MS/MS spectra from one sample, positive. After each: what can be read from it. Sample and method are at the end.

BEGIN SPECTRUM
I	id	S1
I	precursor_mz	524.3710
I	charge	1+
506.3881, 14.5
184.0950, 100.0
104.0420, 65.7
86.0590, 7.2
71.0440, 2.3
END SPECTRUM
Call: Ion formula C26H55NO7P+; adduct and structure open. A better scan would help confirm this. Eluted at 2195 s.

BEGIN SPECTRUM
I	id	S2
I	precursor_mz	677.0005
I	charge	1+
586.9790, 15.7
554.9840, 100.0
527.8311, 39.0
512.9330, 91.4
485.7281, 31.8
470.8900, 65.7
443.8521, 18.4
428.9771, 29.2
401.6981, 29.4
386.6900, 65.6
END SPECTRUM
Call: Reads as inorganic or metal-containing ion. Eluted at 2190 s.

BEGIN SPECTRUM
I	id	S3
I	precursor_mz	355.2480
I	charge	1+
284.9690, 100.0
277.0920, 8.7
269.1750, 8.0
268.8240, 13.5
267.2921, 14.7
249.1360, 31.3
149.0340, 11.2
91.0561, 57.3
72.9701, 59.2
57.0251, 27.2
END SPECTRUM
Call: Tentative composition C20H35O5+. This ion alone may not settle the call. Some main peaks are unassigned, so the spectrum may be mixed. Eluted at 2190 s.

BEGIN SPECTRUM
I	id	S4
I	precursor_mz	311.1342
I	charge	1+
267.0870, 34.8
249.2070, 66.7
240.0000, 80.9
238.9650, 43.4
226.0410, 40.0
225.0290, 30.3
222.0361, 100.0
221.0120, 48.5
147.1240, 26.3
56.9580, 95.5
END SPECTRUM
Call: Reads as siloxane background ion. A better scan would help confirm this. Eluted at 2193 s.

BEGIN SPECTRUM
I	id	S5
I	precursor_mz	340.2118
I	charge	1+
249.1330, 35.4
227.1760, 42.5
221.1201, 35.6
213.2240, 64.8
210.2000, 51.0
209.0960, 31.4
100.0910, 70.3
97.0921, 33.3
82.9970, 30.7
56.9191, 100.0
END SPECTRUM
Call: Tentative composition C18H30NO5+. Eluted at 2191 s.

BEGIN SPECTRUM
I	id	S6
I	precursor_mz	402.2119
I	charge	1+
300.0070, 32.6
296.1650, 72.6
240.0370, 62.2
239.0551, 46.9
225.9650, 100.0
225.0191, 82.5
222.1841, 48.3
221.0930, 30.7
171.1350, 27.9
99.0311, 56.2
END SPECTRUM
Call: Reads as siloxane background ion. A better scan would help confirm this. Eluted at 2193 s.

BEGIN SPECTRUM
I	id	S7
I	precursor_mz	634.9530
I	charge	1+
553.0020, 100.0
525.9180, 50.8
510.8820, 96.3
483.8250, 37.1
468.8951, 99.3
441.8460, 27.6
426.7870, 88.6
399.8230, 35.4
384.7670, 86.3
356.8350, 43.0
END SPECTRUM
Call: Reads as inorganic or metal-containing ion. Eluted at 2195 s.

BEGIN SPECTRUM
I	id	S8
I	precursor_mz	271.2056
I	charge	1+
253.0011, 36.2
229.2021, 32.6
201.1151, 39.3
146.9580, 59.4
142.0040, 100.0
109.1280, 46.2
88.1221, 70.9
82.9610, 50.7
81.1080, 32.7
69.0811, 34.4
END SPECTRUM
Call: No annotation. Eluted at 2191 s.

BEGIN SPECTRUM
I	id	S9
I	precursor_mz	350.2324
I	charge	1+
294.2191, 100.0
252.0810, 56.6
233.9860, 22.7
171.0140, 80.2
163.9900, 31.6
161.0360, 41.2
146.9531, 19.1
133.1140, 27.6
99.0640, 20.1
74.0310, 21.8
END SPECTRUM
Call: Tentative composition C20H32NO4+. A better scan would help confirm this. Some main peaks are unassigned, so the spectrum may be mixed. Eluted at 2193 s.

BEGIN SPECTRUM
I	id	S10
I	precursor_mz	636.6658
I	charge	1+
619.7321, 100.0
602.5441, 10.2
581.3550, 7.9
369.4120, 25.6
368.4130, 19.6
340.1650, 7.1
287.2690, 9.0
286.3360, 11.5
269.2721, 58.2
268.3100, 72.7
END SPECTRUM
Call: Tentative composition C42H86NO2+. Eluted at 2194 s.

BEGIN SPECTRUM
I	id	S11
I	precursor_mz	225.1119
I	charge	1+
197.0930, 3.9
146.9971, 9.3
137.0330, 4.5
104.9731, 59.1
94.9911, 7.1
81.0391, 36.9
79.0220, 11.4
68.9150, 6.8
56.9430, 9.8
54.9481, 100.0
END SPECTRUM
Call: Ion formula C12H17O4+; adduct and structure open. A better scan would help confirm this. Some main peaks are unassigned, so the spectrum may be mixed. Eluted at 2194 s.

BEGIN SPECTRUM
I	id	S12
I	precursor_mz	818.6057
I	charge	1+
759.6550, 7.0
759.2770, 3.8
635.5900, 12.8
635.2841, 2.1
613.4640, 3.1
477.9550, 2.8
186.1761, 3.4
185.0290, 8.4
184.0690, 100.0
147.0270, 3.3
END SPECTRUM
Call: Tentative composition C48H85NO7P+. Eluted at 2194 s.

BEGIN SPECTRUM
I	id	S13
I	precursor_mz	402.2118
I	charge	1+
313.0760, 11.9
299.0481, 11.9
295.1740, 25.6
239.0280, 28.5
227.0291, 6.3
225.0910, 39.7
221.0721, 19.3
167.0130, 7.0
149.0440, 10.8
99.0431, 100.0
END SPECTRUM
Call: Reads as siloxane background ion. A better scan would help confirm this. Eluted at 2191 s.

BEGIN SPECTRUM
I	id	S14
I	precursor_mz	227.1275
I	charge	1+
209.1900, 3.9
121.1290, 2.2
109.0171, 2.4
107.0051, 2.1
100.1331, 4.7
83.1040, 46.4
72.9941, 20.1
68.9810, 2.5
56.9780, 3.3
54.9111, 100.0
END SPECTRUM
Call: Ion formula C12H19O4+; adduct and structure open. A better scan would help confirm this. Some main peaks are unassigned, so the spectrum may be mixed. Eluted at 2195 s.

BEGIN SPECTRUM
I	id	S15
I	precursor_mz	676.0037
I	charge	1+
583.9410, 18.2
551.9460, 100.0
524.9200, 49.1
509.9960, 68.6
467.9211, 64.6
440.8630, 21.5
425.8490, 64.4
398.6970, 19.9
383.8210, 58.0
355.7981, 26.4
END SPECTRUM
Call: Reads as inorganic or metal-containing ion. Eluted at 2192 s.

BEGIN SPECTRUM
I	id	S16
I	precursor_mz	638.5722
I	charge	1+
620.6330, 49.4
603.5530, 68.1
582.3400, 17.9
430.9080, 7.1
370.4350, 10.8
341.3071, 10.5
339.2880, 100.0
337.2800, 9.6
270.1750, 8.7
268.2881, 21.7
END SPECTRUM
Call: Ion C39H76NO5+, likely [M+NH4]+ of C39H72O5; structure open. Eluted at 2194 s.

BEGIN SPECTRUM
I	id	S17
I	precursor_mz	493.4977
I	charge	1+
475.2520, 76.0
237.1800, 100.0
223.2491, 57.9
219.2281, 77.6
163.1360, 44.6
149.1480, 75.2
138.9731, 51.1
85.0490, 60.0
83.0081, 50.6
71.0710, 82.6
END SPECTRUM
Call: No confident match or formula. Eluted at 2192 s.

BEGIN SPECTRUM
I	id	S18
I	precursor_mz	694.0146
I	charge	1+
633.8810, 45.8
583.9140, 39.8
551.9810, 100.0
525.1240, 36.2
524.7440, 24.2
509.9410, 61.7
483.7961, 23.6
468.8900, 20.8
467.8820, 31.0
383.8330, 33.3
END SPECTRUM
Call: Reads as inorganic or metal-containing ion. Eluted at 2195 s.

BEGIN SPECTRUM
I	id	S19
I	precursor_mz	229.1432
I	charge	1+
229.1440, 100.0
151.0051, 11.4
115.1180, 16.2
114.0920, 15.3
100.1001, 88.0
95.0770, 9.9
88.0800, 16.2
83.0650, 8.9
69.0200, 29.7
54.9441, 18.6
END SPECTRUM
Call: Precursor loses C5H7NO3 to 100.1001. Eluted at 2194 s.

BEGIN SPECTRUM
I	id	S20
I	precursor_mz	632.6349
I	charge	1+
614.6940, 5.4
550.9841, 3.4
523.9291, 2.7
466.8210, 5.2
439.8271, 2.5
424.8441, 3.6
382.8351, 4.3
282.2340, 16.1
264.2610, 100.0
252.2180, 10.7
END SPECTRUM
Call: Ion formula C42H82NO2+; adduct and structure open. A better scan would help confirm this. Some main peaks are unassigned, so the spectrum may be mixed. Eluted at 2190 s.

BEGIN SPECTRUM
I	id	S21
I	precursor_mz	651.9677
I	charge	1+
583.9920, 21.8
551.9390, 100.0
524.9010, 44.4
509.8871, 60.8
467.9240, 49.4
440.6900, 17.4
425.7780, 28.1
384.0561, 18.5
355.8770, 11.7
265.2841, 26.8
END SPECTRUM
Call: Reads as inorganic or metal-containing ion. Eluted at 2195 s.

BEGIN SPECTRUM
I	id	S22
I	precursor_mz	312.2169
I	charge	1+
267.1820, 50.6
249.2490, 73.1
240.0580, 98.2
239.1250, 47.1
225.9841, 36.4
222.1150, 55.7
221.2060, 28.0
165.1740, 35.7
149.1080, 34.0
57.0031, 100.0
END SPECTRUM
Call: Tentative composition C17H30NO4+. Some main peaks are unassigned, so the spectrum may be mixed. Eluted at 2190 s.

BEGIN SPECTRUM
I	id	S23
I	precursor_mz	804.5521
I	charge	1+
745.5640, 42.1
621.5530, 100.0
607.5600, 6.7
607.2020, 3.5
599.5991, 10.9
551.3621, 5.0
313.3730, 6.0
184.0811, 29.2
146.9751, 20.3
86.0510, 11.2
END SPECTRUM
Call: Ion formula C44H80NNaO8P+; adduct and structure open. A better scan would help confirm this. Eluted at 2194 s.

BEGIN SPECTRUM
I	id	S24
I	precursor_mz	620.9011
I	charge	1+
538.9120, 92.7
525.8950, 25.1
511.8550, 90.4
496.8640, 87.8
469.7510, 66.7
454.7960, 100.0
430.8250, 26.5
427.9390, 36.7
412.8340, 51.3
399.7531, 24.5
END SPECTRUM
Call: Reads as inorganic or metal-containing ion. Eluted at 2194 s.

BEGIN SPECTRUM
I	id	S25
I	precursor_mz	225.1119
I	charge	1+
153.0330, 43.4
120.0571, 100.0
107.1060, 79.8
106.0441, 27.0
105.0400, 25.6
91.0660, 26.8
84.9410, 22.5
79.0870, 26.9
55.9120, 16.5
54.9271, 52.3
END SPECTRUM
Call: Tentative composition C12H17O4+. Some main peaks are unassigned, so the spectrum may be mixed. Eluted at 2195 s.

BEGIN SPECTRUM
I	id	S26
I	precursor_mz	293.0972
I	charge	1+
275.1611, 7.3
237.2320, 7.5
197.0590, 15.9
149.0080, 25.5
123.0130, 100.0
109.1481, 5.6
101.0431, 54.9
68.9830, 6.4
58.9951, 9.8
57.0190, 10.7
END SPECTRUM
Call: Ion formula C19H14FO2+; adduct and structure open. A better scan would help confirm this. Some main peaks are unassigned, so the spectrum may be mixed. Eluted at 2190 s.

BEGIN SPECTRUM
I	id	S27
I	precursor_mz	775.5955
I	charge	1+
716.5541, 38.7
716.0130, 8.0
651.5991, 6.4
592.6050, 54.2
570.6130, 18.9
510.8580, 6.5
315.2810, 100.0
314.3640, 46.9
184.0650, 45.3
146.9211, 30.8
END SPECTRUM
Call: Probably PC 34:2, C42H80NO8P, as [M+NH4]+. Eluted at 2191 s.
Peak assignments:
  716.5541: C40H79NO7P+ (C2H5NO lost)

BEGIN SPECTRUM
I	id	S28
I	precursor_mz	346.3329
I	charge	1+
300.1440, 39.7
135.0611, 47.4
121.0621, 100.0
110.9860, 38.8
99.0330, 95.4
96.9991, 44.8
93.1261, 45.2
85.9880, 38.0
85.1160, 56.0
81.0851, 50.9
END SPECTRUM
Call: Unknown. Eluted at 2193 s.

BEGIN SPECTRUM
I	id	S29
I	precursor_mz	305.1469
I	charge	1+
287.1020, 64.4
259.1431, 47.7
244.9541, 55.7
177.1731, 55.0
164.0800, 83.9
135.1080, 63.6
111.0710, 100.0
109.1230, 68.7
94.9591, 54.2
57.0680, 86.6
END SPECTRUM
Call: Tentative composition C14H22N2NaO4+. This ion alone may not settle the call. Some main peaks are unassigned, so the spectrum may be mixed. Eluted at 2193 s.

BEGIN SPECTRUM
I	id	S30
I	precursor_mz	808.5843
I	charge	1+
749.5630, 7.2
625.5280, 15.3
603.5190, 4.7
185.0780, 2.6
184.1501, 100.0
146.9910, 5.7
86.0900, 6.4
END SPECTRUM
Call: Tentative composition C46H83NO8P+. Some main peaks are unassigned, so the spectrum may be mixed. Eluted at 2192 s.

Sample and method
Source: Homo sapiens
Instrument: Orbitrap Eclipse
Material: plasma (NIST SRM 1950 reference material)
Method: MS/MS in quadrupole linear ion trap
Project: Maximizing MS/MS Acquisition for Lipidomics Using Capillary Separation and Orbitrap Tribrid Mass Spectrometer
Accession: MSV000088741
